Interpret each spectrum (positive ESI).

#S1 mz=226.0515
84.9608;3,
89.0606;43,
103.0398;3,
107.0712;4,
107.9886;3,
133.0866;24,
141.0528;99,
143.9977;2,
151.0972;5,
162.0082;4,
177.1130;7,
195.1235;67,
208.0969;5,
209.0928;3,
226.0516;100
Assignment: Low-mass fragments fit 89.0606 C4H9O2+. Possible markers: 89.0606 (polyethylene glycol unit). Retention time: 59 s.

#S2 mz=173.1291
113.1080;6 C6H13N2+ loss of C2H4O2,
114.0920;100 C6H12NO+ from *CCCCNC(C)=O,
131.1184;56 C6H15N2O+ loss of C2H2O,
173.1290;13 C8H17N2O2+ precursor
Assignment: Likely N-(4-acetamidobutyl)acetamide, CC(=O)NCCCCNC(C)=O (C8H16N2O2, [M+H]+). Retention time: 49 s.
Chance of each structure for C8H16N2O2 [M+H]+: N-(4-acetamidobutyl)acetamide, CC(=O)NCCCCNC(C)=O, p=78% | none of these, p=22%

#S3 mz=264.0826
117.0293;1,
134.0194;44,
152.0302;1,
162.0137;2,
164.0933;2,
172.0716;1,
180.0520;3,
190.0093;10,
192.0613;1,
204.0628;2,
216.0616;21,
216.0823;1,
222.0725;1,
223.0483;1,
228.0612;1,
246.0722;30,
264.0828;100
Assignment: Candidate ion formulas, none certain: C10H19NO3PS+, score 0.17. Precursor loses H2O to 246.0722. Retention time: 66 s.

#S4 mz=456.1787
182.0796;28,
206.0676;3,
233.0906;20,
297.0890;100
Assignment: Candidate ion formulas, none certain: C23H26N3O7+, score 0.63. If right, neutral C23H25N3O7, [M+H]+. Retention time: 63 s.

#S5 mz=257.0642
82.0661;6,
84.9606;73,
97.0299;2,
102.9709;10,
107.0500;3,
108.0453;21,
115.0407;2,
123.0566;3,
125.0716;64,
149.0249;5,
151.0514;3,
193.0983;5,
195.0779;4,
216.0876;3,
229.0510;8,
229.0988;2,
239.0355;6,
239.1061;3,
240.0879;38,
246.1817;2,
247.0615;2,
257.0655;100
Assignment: Low-mass fragments fit 125.0716 C6H9N2O+, 108.0453 C6H6NO+, 82.0661 C5H8N+. Retention time: 42 s.

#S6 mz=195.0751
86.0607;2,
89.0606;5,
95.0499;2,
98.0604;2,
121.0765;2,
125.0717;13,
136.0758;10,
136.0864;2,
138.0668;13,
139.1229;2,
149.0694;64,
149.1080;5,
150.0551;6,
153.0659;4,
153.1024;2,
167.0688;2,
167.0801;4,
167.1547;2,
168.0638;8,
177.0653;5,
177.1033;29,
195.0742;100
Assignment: Precursor loses HCN to 168.0638, CH2O2 to 149.0694. Low-mass fragments fit 138.0668 C6H8N3O+, 125.0717 C6H9N2O+, 89.0606 C4H9O2+. Retention time: 47 s.

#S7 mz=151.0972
89.0606;100 C4H9O2+ from *CCOCCO,
107.0709;4,
109.0768;29,
110.0608;8,
128.0198;3,
133.0864;3
Assignment: Likely Triethylene glycol, OCCOCCOCCO (C6H14O4, [M+H]+). Retention time: 43 s.
Chance of each structure for C6H14O4 [M+H]+: Triethylene glycol, OCCOCCOCCO, p=78% | none of these, p=22%

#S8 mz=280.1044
81.0344;4,
83.0500;17 C5H7O+ loss of C5H11NO7,
97.0296;4,
99.0449;42 C5H7O2+ loss of C5H11NO6,
101.0242;21 C4H5O3+ loss of C6H13NO5,
101.0605;13 C5H9O2+ loss of C5H9NO6,
117.0553;79 C5H9O3+ loss of C5H9NO5,
127.0396;31 C6H7O3+ loss of C4H11NO5,
145.0501;66 C6H9O4+ loss of C4H9NO4,
156.0344;3,
163.0607;73 C6H11O5+ loss of C4H7NO3,
164.0938;13,
166.0513;6 C8H8NO3+ loss of C2H10O5,
174.0442;7,
198.0446;22,
211.0407;5,
216.0551;100,
227.0558;14 C10H11O6+ loss of 2 H2O + NH3,
234.0654;17,
245.0663;31 C10H13O7+ loss of H2O + NH3,
248.1151;11,
263.0775;16 C10H15O8+ loss of NH3
Assignment: Ion C10H18NO8+, likely [M+NH4]+ of C10H14O8; structure open. Retention time: 61 s.

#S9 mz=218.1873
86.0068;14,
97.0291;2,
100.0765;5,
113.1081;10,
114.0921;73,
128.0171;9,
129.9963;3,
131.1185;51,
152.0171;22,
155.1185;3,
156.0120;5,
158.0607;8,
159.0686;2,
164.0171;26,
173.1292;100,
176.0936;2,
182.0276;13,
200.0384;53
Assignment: Precursor loses C2H7N to 173.1292. Low-mass fragments fit 173.1292 C8H17N2O2+, 131.1185 C6H15N2O+, 114.0921 C6H12NO+, 113.1081 C6H13N2+. Retention time: 51 s.

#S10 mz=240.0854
83.0111;3 C2H4NaO2+ loss of C7H11NO3,
87.0450;1,
107.9886;7,
113.0219;1,
125.0716;1,
136.0763;15 C8H10NO+ loss of CH5NaO4,
148.0375;54 C6H7NNaO2+ loss of C3H8O3,
149.9990;1,
152.0708;1,
155.0320;32 C5H8NaO4+ loss of C4H7NO,
162.0551;3 C9H8NO2+ loss of H7NaO3,
167.0802;1,
170.9976;2,
180.0662;9 C9H10NO3+ loss of H5NaO2,
181.0982;2,
189.0081;4,
199.1089;2,
208.0609;1,
222.0206;2,
222.0766;9,
240.0856;100 C9H15NNaO5+ precursor
Assignment: Best ion formula, uncertain: C9H15NNaO5+. Retention time: 50 s.

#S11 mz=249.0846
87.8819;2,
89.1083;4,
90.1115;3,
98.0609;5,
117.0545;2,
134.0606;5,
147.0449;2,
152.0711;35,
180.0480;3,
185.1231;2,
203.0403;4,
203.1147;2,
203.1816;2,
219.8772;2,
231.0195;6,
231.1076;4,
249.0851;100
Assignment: Low-mass fragments fit 152.0711 C8H10NO2+, 98.0609 C5H8NO+, 89.1083 C4H13N2+. Retention time: 64 s.

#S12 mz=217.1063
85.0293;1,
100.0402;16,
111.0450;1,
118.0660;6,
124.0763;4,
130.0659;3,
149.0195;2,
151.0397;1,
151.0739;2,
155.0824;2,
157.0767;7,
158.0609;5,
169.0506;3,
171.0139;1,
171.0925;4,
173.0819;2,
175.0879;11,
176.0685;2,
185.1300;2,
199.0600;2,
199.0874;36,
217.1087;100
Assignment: Low-mass fragments fit 173.0819 C8H13O4+, 124.0763 C7H10NO+, 118.0660 C8H8N+. Retention time: 43 s.

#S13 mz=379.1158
90.0559;4,
164.0688;6 C7H11NNaO2+,
182.0794;6 C7H13NNaO3+ loss of C8H8ClN3O,
198.0442;3,
202.1092;2,
204.0638;2,
216.0554;5,
217.1054;3,
220.0960;3,
220.1191;14,
238.0371;100 C8H10ClN3NaO2+ loss of C7H11NO2,
256.0475;6 C8H12ClN3NaO3+ loss of C7H9NO,
280.0487;3,
319.0953;6 C13H17ClN4NaO2+ loss of C2H4O2,
320.0802;3,
337.1060;5 C13H19ClN4NaO3+ loss of C2H2O,
361.1058;6 C15H19ClN4NaO3+ loss of H2O,
379.1158;82 C15H21ClN4NaO4+ precursor
Assignment: Best ion formula, uncertain: C15H21ClN4NaO4+. Retention time: 65 s.

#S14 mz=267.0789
110.0608;2 C6H8NO+ loss of C4H8NNaO2S,
115.1235;2,
127.0392;2,
160.0972;5 C7H14NO3+ loss of C3H2NNaS,
162.0779;3,
176.0560;2,
179.0814;4,
203.0799;49 C9H12N2NaO2+ loss of CH4OS,
209.0889;2,
209.1292;3,
217.0165;2,
220.9066;1,
226.0140;2,
226.0523;2 C8H13NNaO3S+ loss of C2H3N,
235.0691;2,
235.1078;1,
241.0670;2,
244.0032;2,
244.0264;22,
244.0491;2,
249.0986;1,
267.0778;100 C10H16N2NaO3S+ precursor
Assignment: [M+Na]+ of C10H16N2O3S; a weak lead is Cyclo(L-Pro-OMet), C[S+]([O-])CCC1NC(=O)C2CCCN2C1=O or something close to it. Likely class: Carboxylic acids and derivatives. This ion alone may not settle the call. Retention time: 47 s.

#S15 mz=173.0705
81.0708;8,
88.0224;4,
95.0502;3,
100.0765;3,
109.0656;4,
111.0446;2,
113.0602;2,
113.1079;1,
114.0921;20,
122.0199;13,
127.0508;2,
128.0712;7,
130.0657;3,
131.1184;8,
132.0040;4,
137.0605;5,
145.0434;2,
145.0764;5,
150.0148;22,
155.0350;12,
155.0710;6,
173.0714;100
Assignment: Precursor loses CO to 145.0764, HNCO to 130.0657. Low-mass fragments fit 145.0764 C9H9N2+, 130.0657 C9H8N+, 128.0712 C6H10NO2+, 113.0602 C6H9O2+, 111.0446 C6H7O2+, 109.0656 C7H9O+, 100.0765 C5H10NO+, 95.0502 C6H7O+, 81.0708 C6H9+. Retention time: 61 s.

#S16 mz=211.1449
82.0660;8 C5H8N+ loss of C6H11NO2,
84.9607;5,
86.0974;35 C5H12N+ loss of C6H7NO2,
98.0609;10 C5H8NO+ loss of C6H11NO,
114.0919;3 C6H12NO+ loss of C5H7NO,
126.0555;2 C6H8NO2+ loss of C5H11N,
134.0607;6 C8H8NO+ loss of C3H11NO,
138.1283;5 C9H16N+ loss of C2H3NO2,
140.0712;4 C7H10NO2+ loss of C4H9N,
151.0867;2 C8H11N2O+ loss of C3H8O,
152.0713;37 C8H10NO2+ loss of C3H9N,
154.0742;1,
155.1550;3 C9H19N2+ loss of C2O2,
165.1030;4 C9H13N2O+ loss of C2H6O,
167.0822;1,
170.0126;2,
183.1139;4 C9H15N2O2+ loss of C2H4,
183.1501;12 C10H19N2O+ loss of CO,
188.0238;8,
193.0970;3,
206.0337;1,
211.1449;100 C11H19N2O2+ precursor
Assignment: [M+H]+ of C11H18N2O2; a weak lead is Cyclo(proline-leucine), CC(C)CC1NC(=O)C2CCCN2C1=O or something close to it. Retention time: 42 s.
Chance of each structure for C11H18N2O2 [M+H]+: Cyclo(proline-leucine), CC(C)CC1NC(=O)C2CCCN2C1=O, p=34% | none of these, p=66%

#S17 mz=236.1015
85.0296;6 C4H5O2+ loss of C5H10N3NaO,
97.0293;3,
99.0449;40 C5H7O2+ loss of C4H8N3NaO,
103.0398;6 C4H7O3+ loss of C5H8N3Na,
117.0554;100 C5H9O3+ loss of C4H6N3Na,
164.0939;2,
165.0977;5,
172.0766;2,
176.0710;2,
195.1112;11,
200.0714;5,
201.0768;6,
204.0774;2,
218.0824;7,
219.0880;5
Assignment: Ion C9H15N3NaO3+, likely [M+Na]+ of C9H15N3O3; structure open. This ion alone may not settle the call. Retention time: 48 s.

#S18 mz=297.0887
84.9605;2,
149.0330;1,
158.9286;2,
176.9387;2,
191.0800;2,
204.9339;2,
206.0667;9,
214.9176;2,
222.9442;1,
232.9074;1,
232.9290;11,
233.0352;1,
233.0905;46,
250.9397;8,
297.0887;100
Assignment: Best ion formula, uncertain: C16H13N2O4+. The call may need more than this one scan. Retention time: 58 s.

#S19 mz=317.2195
99.0925;24 C5H11N2+,
100.0765;57 C5H10NO+,
117.1031;16 C5H13N2O+,
124.9532;2,
141.1038;3,
159.1134;100 C7H15N2O2+ loss of C7H14N2O2,
164.0941;3
Assignment: Best ion formula, uncertain: C14H29N4O4+. Retention time: 42 s.

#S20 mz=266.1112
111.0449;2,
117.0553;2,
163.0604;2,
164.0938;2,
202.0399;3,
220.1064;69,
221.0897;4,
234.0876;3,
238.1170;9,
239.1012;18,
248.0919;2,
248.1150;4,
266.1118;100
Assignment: Precursor loses HCN to 239.1012, CO to 238.1170, CH2O2 to 220.1064. Retention time: 59 s.

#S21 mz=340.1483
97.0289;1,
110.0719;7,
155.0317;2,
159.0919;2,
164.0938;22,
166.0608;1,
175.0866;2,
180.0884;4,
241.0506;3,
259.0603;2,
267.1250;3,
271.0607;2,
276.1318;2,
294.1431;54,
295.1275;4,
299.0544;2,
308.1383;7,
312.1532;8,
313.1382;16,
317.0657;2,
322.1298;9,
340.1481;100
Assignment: Precursor loses HCN to 313.1382, CO to 312.1532, CH2O2 to 294.1431. Low-mass fragments fit 164.0938 C7H10N5+, 110.0719 C5H8N3+. Retention time: 58 s.

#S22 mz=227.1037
84.0453;21 C4H6NO+ loss of C6H9NO3,
90.9775;8,
151.0733;8,
181.0979;74 C9H13N2O2+ loss of CH2O2,
209.0929;100 C10H13N2O3+ loss of H2O,
227.1040;8 C10H15N2O4+ precursor
Assignment: [M+H]+ of C10H14N2O4; a weak lead is PyroGlu-Pro, O=C1CCC(C(=O)N2CCCC2C(=O)O)N1 or something close to it. Likely class: Carboxylic acids and derivatives. Retention time: 64 s.
Chance of each structure for C10H14N2O4 [M+H]+: PyroGlu-Pro, O=C1CCC(C(=O)N2CCCC2C(=O)O)N1, p=50% | CC1=NC(C(=O)N2CCCC2C(=O)O)CO1, p=5% | Cyclo(Pro-Glu), O=C(O)CCC1NC(=O)C2CCCN2C1=O, p=3% | none of these, p=42%

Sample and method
Organism or sample type: Epicoccum nigrum
Mass spectrometer: Q Exactive
Preparation in this study: Crude extracts of 1 L cultures grown for 1 week; analysed on a Q Exactive mass spectrometer.
Study design: Crude extracts of fungal and bacterial strains isolated from citrus trees under high citrus greening (HLB) pressure were profiled by LC-MS. All strains inhibited Liberibacter crescens in vitro. The design has no replicated comparison groups.
Run details: time: 1 week; setting: dark; strain: cf0051; material: crude extract of culture
Data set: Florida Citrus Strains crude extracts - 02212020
